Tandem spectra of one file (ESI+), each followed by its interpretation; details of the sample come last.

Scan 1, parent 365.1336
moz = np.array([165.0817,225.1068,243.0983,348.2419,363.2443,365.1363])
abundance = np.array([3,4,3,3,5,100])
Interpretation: Ion formula probably C20H22NaO5+. A better scan would help confirm this. RT = 9.5 min

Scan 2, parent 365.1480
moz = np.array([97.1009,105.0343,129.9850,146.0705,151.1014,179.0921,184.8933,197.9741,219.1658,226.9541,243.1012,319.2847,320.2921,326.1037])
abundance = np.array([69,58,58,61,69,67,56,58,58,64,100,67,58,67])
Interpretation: Ion formula probably C19H22N2NaO4+. This ion alone may not settle the call. RT = 9.5 min

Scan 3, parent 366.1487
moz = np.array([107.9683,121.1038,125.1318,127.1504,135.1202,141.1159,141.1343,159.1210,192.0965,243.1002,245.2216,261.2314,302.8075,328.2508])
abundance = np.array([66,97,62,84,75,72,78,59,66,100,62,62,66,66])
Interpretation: Ion formula probably C16H25NNaO7+. This ion alone may not settle the call. RT = 9.7 min

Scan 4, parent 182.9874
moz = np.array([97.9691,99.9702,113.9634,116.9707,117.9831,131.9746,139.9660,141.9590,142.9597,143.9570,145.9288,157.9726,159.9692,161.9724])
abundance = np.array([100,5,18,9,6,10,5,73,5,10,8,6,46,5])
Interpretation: Reads as inorganic or metal-containing ion. RT = 10.0 min

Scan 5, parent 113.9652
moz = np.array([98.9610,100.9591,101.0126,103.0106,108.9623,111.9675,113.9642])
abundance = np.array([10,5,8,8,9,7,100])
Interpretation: Reads as inorganic or metal-containing ion. RT = 9.9 min

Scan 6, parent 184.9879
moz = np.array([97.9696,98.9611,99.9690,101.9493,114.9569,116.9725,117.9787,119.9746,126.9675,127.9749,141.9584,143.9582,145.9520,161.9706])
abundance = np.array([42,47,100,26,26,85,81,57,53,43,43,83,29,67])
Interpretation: Reads as inorganic or metal-containing ion. A better scan would help confirm this. RT = 9.9 min

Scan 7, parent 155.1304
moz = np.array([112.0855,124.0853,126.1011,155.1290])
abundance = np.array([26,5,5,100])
label = ["C5H10N3+","C6H10N3+","C6H12N3+","C7H15N4+ (precursor)"]
Interpretation: Ion C7H15N4+, likely [M+H]+ of C7H14N4; structure open. RT = 9.8 min.
Structure candidates for C7H14N4 [M+H]+, most likely first: 1,3,5-triazatricyclo[3.3.1.13,7]decan-7-amine, NC12CN3CN(CN(C3)C1)C2: 27%; 1,3,5-triazatricyclo[3.3.1.13,7]decan-2-amine, NC1N2CC3CN(C2)CN1C3: 3%; something else: 70%

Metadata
Source: Homo sapiens
Acquired on: maXis
Preparation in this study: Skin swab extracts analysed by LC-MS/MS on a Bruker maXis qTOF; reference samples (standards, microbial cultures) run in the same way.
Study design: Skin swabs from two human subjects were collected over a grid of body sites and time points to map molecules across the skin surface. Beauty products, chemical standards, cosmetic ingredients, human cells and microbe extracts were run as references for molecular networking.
Material: skin swab
Dataset: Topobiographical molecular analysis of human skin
